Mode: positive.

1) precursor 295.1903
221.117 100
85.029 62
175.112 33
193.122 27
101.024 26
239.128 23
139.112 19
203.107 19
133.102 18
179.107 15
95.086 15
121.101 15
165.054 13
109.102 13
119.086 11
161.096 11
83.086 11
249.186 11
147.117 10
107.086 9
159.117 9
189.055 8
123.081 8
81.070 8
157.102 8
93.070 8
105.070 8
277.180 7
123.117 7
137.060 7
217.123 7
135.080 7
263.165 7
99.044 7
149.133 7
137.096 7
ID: Likely formula C17H26O4 ([M+H]+, ion C17H27O4+). Estimated probability 0.84. Retention 9.6 min.
Assigned peaks: m/z 81.070 C6H9+ | m/z 83.086 C6H11+ | m/z 85.029 C4H5O2+ | m/z 93.070 C7H9+ | m/z 95.086 C7H11+ | m/z 99.044 C5H7O2+ | m/z 101.024 C4H5O3+ | m/z 105.070 C8H9+ | m/z 107.086 C8H11+ | m/z 109.102 C8H13+ | m/z 119.086 C9H11+ | m/z 121.101 C9H13+ | m/z 123.081 C8H11O+ | m/z 123.117 C9H15+ | m/z 133.102 C10H13+ | m/z 135.080 C9H11O+ | m/z 137.060 C8H9O2+ | m/z 137.096 C9H13O+ | m/z 139.112 C9H15O+ | m/z 147.117 C11H15+ | m/z 149.133 C11H17+ | m/z 159.117 C12H15+ | m/z 161.096 C11H13O+ | m/z 165.054 C9H9O3+ | m/z 175.112 C12H15O+ | m/z 179.107 C11H15O2+ | m/z 193.122 C12H17O2+ | m/z 217.123 C14H17O2+ (loss of C3H10O2) | m/z 221.117 C13H17O3+ (loss of C4H10O) | m/z 239.128 C13H19O4+ (loss of C4H8) | m/z 249.186 C16H25O2+ (loss of CH2O2) | m/z 263.165 C16H23O3+ (loss of CH4O) | m/z 277.180 C17H25O3+ (loss of H2O)

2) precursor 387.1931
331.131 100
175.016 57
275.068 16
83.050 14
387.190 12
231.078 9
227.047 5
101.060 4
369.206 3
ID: Tentative composition C21H27N2O5+. Estimated probability 0.75. Retention 9.6 min.
Assigned peaks: m/z 83.050 C5H7O+ | m/z 101.060 C5H9O2+ | m/z 227.047 C12H7N2O3+ | m/z 275.068 C13H11N2O5+ | m/z 331.131 C17H19N2O5+ (loss of C4H8) | m/z 387.190 C21H27N2O5+ precursor

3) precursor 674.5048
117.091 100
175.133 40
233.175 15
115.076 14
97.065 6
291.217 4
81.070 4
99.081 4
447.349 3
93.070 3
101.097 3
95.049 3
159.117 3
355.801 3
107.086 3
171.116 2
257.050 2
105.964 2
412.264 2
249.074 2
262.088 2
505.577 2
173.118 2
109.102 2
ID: Likely PPG (11), CC(O)COC(C)COC(C)COC(C)COC(C)COC(C)COC(C)COC(C)COC(C)COC(C)COC(C)CO (C33H68O12, [M+NH4]+). Likely class: Organooxygen compounds. Estimated probability 0.70. Retention 9.6 min.
Chance of each structure for C33H68O12 [M+NH4]+: PPG (11), CC(O)COC(C)COC(C)COC(C)COC(C)COC(C)COC(C)COC(C)COC(C)COC(C)COC(C)CO: 0.70 | something else: 0.30
Assigned peaks: m/z 97.065 C6H9O+ | m/z 115.076 C6H11O2+ | m/z 117.091 C6H13O2+ | m/z 175.133 C9H19O3+ | m/z 233.175 C12H25O4+ | m/z 291.217 C15H31O5+

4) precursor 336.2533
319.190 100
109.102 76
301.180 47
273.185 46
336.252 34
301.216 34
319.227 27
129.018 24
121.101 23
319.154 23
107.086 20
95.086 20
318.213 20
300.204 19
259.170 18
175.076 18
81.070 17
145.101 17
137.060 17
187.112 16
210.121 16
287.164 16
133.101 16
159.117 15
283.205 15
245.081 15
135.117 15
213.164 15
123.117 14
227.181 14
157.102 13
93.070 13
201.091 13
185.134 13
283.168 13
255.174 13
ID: Likely formula C20H30O3 ([M+NH4]+, ion C20H34NO3+). Retention 9.7 min.

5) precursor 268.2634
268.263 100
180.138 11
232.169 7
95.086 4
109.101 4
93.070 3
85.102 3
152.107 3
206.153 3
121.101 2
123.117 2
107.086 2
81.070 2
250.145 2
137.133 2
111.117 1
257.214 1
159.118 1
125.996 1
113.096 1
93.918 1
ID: Composition C17H34NO+; not identified further. This scan alone may not settle the call. Retention 9.6 min.

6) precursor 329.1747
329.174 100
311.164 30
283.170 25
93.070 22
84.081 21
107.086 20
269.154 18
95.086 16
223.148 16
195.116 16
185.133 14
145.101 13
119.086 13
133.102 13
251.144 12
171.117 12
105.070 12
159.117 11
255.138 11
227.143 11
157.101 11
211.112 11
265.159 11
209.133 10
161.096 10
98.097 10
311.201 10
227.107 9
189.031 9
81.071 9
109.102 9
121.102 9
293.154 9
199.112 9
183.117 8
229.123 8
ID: Losses from the precursor: H2O to 311.164, CH2O2 to 283.170, C2H4O2 to 269.154, CH2O2 + H2O to 265.159. Fragments with one fitting formula: 171.117 C13H15+, 159.117 C12H15+, 133.102 C10H13+, 121.102 C9H13+, 119.086 C9H11+, 109.102 C8H13+, 107.086 C8H11+, 105.070 C8H9+, 98.097 C6H12N+, 95.086 C7H11+, 93.070 C7H9+, 84.081 C5H10N+, 81.071 C6H9+. Retention 9.5 min.

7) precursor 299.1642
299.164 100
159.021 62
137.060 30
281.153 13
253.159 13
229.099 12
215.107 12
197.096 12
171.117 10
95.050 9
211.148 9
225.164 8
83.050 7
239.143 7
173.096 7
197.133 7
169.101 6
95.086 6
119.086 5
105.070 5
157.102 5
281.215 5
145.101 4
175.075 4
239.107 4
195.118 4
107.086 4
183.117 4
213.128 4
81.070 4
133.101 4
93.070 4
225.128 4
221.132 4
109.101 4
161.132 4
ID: Composition C19H23O3+; not identified further. Estimated probability 1.00. Retention 9.5 min.
Assigned peaks: m/z 81.070 C6H9+ | m/z 83.050 C5H7O+ | m/z 93.070 C7H9+ | m/z 95.050 C6H7O+ | m/z 95.086 C7H11+ | m/z 105.070 C8H9+ | m/z 107.086 C8H11+ | m/z 109.101 C8H13+ | m/z 119.086 C9H11+ | m/z 133.101 C10H13+ | m/z 137.060 C8H9O2+ | m/z 161.132 C12H17+ | m/z 169.101 C13H13+ | m/z 171.117 C13H15+ | m/z 173.096 C12H13O+ | m/z 175.075 C11H11O2+ | m/z 183.117 C14H15+ | m/z 195.118 C15H15+ | m/z 197.096 C14H13O+ | m/z 197.133 C15H17+ | m/z 211.148 C16H19+ (loss of C3H4O3) | m/z 213.128 C15H17O+ (loss of C4H6O2) | m/z 215.107 C14H15O2+ (loss of C5H8O) | m/z 221.132 C17H17+ (loss of C2H6O3) | m/z 225.128 C16H17O+ (loss of C3H6O2) | m/z 225.164 C17H21+ (loss of C2H2O3) | m/z 239.107 C16H15O2+ (loss of C3H8O) | m/z 239.143 C17H19O+ (loss of C2H4O2) | m/z 253.159 C18H21O+ (loss of CH2O2) | m/z 299.164 C19H23O3+ precursor

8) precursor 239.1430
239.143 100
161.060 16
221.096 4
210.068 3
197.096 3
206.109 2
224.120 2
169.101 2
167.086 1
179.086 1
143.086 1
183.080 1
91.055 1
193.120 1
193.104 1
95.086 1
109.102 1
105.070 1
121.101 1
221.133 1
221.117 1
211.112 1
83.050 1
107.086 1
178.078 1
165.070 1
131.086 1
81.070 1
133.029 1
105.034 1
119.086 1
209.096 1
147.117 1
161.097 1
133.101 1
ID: Tentative composition C17H19O+. This scan alone may not settle the call. Retention 9.9 min.

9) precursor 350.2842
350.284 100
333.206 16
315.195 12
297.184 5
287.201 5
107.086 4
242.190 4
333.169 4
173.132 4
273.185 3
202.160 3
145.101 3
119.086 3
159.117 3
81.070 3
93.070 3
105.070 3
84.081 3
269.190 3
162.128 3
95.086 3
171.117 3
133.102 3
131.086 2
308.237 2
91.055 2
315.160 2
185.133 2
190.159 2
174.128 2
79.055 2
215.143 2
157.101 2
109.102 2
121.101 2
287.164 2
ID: Fragments with one fitting formula: 159.117 C12H15+, 133.102 C10H13+, 131.086 C10H11+, 121.101 C9H13+, 119.086 C9H11+, 109.102 C8H13+, 107.086 C8H11+, 105.070 C8H9+, 95.086 C7H11+, 93.070 C7H9+, 91.055 C7H7+, 84.081 C5H10N+, 81.070 C6H9+, 79.055 C6H7+. Retention 9.5 min.

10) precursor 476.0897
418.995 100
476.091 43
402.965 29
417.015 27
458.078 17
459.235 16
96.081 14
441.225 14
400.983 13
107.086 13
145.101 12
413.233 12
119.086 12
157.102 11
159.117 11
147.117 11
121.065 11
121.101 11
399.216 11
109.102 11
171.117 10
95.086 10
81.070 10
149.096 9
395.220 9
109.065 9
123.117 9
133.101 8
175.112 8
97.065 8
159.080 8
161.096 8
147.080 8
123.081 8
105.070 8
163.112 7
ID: Fragments with one fitting formula: 171.117 C13H15+, 163.112 C11H15O+, 161.096 C11H13O+, 159.117 C12H15+, 149.096 C10H13O+, 147.117 C11H15+, 133.101 C10H13+, 123.117 C9H15+, 123.081 C8H11O+, 121.101 C9H13+, 121.065 C8H9O+, 119.086 C9H11+, 109.102 C8H13+, 109.065 C7H9O+, 107.086 C8H11+, 105.070 C8H9+, 97.065 C6H9O+, 96.081 C6H10N+, 95.086 C7H11+, 81.070 C6H9+. Retention 9.5 min.

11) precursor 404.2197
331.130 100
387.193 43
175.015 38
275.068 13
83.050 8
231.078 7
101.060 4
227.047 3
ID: Likely metal adduct ion. Estimated probability 0.57. Retention 9.5 min.

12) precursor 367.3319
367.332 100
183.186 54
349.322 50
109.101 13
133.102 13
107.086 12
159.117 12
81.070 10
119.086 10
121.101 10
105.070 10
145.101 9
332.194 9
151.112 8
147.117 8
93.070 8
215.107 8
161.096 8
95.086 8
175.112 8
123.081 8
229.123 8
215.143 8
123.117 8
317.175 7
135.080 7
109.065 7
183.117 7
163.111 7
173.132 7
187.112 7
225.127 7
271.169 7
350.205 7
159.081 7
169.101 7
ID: Likely 1,13-diazacyclotetracosane-2,14-dione, O=C1CCCCCCCCCCNC(=O)CCCCCCCCCCN1 (C22H42N2O2, [M+H]+). This scan alone may not settle the call. Estimated probability 0.72. Retention 9.5 min.
Chance of each structure for C22H42N2O2 [M+H]+: 1,13-diazacyclotetracosane-2,14-dione, O=C1CCCCCCCCCCNC(=O)CCCCCCCCCCN1: 0.72 | something else: 0.28
Assigned peaks: m/z 81.070 C6H9+ | m/z 93.070 C7H9+ | m/z 95.086 C7H11+ | m/z 105.070 C8H9+ | m/z 107.086 C8H11+ | m/z 109.065 C7H9O+ | m/z 109.101 C8H13+ | m/z 119.086 C9H11+ | m/z 121.101 C9H13+ | m/z 123.081 C8H11O+ | m/z 123.117 C9H15+ | m/z 133.102 C10H13+ | m/z 135.080 C9H11O+ | m/z 147.117 C11H15+ | m/z 151.112 C10H15O+ | m/z 159.081 C11H11O+ | m/z 159.117 C12H15+ | m/z 161.096 C11H13O+ | m/z 169.101 C13H13+ | m/z 173.132 C13H17+ | m/z 175.112 C12H15O+ | m/z 183.117 C14H15+ | m/z 183.186 C11H23N2+ | m/z 187.112 C13H15O+ | m/z 349.322 C22H41N2O+ (loss of H2O) | m/z 367.332 C22H43N2O2+ precursor

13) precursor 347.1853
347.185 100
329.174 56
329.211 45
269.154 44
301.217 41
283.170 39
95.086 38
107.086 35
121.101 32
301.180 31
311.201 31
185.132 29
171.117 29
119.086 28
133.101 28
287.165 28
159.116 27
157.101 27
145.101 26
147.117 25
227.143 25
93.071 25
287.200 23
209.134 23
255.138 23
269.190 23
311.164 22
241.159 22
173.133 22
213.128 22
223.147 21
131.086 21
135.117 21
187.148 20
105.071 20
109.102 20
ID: Composition C20H27O5+; not identified further. Estimated probability 1.00. Retention 9.5 min.
Assigned peaks: m/z 93.071 C7H9+ | m/z 95.086 C7H11+ | m/z 105.071 C8H9+ | m/z 107.086 C8H11+ | m/z 109.102 C8H13+ | m/z 119.086 C9H11+ | m/z 121.101 C9H13+ | m/z 131.086 C10H11+ | m/z 133.101 C10H13+ | m/z 135.117 C10H15+ | m/z 147.117 C11H15+ | m/z 159.116 C12H15+ | m/z 171.117 C13H15+ | m/z 173.133 C13H17+ | m/z 185.132 C14H17+ | m/z 187.148 C14H19+ | m/z 209.134 C16H17+ | m/z 213.128 C15H17O+ | m/z 227.143 C16H19O+ | m/z 241.159 C17H21O+ | m/z 269.154 C18H21O2+ (loss of C2H6O3) | m/z 269.190 C19H25O+ (loss of CH2O4) | m/z 283.170 C19H23O2+ (loss of CH2O2 + H2O) | m/z 287.165 C18H23O3+ (loss of C2H4O2) | m/z 301.180 C19H25O3+ (loss of CH2O2) | m/z 311.164 C20H23O3+ (loss of 2 H2O) | m/z 347.185 C20H27O5+ precursor

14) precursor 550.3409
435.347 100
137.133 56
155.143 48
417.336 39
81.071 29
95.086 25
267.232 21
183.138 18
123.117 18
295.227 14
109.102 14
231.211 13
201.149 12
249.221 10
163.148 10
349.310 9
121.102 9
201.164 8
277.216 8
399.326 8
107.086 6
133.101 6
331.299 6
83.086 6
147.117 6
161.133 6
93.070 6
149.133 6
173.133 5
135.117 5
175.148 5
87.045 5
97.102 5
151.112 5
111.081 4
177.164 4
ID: Likely formula C27H48O8S ([M+NH4]+, ion C27H52NO8S+). Estimated probability 0.89. Retention 9.6 min.
Assigned peaks: m/z 81.071 C6H9+ | m/z 83.086 C6H11+ | m/z 87.045 C4H7O2+ | m/z 93.070 C7H9+ | m/z 95.086 C7H11+ | m/z 97.102 C7H13+ | m/z 107.086 C8H11+ | m/z 109.102 C8H13+ | m/z 111.081 C7H11O+ | m/z 121.102 C9H13+ | m/z 123.117 C9H15+ | m/z 133.101 C10H13+ | m/z 135.117 C10H15+ | m/z 137.133 C10H17+ | m/z 147.117 C11H15+ | m/z 149.133 C11H17+ | m/z 151.112 C10H15O+ | m/z 155.143 C10H19O+ | m/z 161.133 C12H17+ | m/z 163.148 C12H19+ | m/z 173.133 C13H17+ | m/z 175.148 C13H19+ | m/z 177.164 C13H21+ | m/z 183.138 C11H19O2+ | m/z 201.149 C11H21O3+ | m/z 201.164 C15H21+ | m/z 231.211 C17H27+ | m/z 249.221 C17H29O+ | m/z 295.227 C18H31O3+

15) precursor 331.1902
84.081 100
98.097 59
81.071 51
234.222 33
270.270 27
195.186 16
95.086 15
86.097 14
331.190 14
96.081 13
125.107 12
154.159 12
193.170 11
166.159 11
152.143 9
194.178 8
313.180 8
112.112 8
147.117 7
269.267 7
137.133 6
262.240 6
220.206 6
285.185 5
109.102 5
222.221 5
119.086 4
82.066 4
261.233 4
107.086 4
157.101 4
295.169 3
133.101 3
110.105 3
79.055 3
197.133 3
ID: Fragments with one fitting formula: 166.159 C11H20N+, 147.117 C11H15+, 137.133 C10H17+, 125.107 C7H13N2+, 112.112 C7H14N+, 98.097 C6H12N+, 96.081 C6H10N+, 95.086 C7H11+, 86.097 C5H12N+, 84.081 C5H10N+, 81.071 C6H9+. Retention 9.7 min.

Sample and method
Source given for the study: environmental samples
Instrument: Q Exactive
Preparation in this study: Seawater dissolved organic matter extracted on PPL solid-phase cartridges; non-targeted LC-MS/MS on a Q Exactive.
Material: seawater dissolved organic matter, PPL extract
Extract: PPL solid-phase extraction
Setting: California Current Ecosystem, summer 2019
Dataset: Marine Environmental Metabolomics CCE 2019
